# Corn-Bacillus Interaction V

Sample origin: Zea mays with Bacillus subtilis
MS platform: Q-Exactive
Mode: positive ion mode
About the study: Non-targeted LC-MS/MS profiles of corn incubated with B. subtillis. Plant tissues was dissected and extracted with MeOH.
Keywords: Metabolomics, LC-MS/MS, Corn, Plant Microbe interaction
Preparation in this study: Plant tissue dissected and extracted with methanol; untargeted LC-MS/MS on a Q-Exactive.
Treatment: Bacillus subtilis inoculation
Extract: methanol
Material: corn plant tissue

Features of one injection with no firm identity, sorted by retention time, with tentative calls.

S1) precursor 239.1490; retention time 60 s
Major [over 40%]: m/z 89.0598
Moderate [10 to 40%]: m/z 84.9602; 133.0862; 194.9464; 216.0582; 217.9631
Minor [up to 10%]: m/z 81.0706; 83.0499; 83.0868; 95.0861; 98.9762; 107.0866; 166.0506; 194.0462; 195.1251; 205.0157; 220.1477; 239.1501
[M+H]+ of C10H22O6; best candidate, uncertain: pentaethylene glycol, OCCOCCOCCOCCOCCO.
Assigned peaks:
- 81.0706 = C6H9+
- 83.0499 = C5H7O+
- 89.0598 = C4H9O2+
- 95.0861 = C7H11+
- 133.0862 = C6H13O3+
- 239.1501 = precursor
Ranked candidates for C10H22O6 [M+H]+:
- pentaethylene glycol, OCCOCCOCCOCCOCCO: 52%
- something else: 48%

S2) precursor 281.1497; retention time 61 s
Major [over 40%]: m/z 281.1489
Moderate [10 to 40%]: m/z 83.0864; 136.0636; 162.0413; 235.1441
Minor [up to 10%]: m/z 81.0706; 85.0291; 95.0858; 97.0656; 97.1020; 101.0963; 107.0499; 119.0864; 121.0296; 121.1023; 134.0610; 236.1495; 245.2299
Tentative composition C14H21N2O4+. Class: Carboxylic acids and derivatives. This scan alone may not settle the call.
Assigned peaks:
- 81.0706 = C6H9+
- 83.0864 = C6H11+
- 85.0291 = C4H5O2+
- 95.0858 = C7H11+
- 97.0656 = C6H9O+
- 97.1020 = C7H13+
- 101.0963 = C6H13O+
- 107.0499 = C7H7O+
- 119.0864 = C9H11+
- 134.0610 = C8H8NO+
- 136.0636 = C7H8N2O+•
- 235.1441 = C13H19N2O2+ (CH2O2 lost)
- 281.1489 = precursor
Ranked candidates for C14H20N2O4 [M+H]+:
- CCC(C)C(N=Cc1c(CO)cnc(C)c1O)C(=O)O: 14%
- something else: 86%

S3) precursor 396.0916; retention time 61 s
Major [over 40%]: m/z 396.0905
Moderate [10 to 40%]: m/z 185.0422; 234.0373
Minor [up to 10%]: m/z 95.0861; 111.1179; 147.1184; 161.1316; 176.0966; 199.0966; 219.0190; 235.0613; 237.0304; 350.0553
Ion C15H19NNaO10+, likely [M+Na]+ of C15H19NO10; structure open. This scan alone may not settle the call.
Assigned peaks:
- 95.0861 = C7H11+
- 161.1316 = C12H17+
- 185.0422 = C6H10NaO5+
- 199.0966 = C10H15O4+
- 234.0373 = C9H9NNaO5+
- 235.0613 = C12H11O5+
- 396.0905 = precursor
Ranked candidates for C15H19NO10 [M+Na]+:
- DIMBOA + O-Hex, COc1ccc2c(c1)OC(OC1OC(CO)C(O)C(O)C1O)C(=O)N2O: 18%
- COC(=O)CC(C=CC(=O)O)=C(C#N)OC1OC(CO)C(O)C(O)C1O: 7%
- something else: 75%

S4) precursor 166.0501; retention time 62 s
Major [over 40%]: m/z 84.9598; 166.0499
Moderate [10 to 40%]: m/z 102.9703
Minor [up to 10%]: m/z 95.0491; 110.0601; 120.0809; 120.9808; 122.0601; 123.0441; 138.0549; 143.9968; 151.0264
The ion is C8H8NO3+. May be an in-source fragment.

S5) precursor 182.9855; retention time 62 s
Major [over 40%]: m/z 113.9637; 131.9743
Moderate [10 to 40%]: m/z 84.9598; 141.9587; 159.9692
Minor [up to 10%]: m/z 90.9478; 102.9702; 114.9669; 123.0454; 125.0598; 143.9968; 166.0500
Reads as inorganic or metal-containing ion.

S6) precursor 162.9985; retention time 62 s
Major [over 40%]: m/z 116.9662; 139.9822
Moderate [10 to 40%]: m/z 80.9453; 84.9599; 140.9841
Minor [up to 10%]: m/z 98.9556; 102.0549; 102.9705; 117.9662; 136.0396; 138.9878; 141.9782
Reads as inorganic or metal-containing ion.

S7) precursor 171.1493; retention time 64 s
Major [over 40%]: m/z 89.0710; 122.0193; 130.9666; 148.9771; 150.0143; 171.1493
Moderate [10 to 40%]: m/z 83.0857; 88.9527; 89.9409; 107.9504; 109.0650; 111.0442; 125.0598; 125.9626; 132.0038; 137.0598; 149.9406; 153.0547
Tentative composition C9H19N2O+. This scan alone may not settle the call. Much of the strong signal is not assigned to this ion.

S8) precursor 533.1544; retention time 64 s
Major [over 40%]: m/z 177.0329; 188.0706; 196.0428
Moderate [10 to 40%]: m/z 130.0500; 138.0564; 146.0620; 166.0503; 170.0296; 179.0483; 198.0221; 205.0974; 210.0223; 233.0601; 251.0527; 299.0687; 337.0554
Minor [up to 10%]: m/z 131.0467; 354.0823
Ion C20H29N4O11S+, likely [M+H]+ of C20H28N4O11S; structure open. This scan alone may not settle the call.
Assigned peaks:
- 130.0500 = C5H8NO3+
- 166.0503 = C8H8NO3+
- 170.0296 = C3H8NO7+
- 188.0706 = C11H10NO2+
- 196.0428 = C9H10NO2S+
- 198.0221 = C8H8NO3S+
- 205.0974 = C11H13N2O2+
- 210.0223 = C9H8NO3S+
- 251.0527 = C16H11OS+
- 299.0687 = C12H15N2O5S+
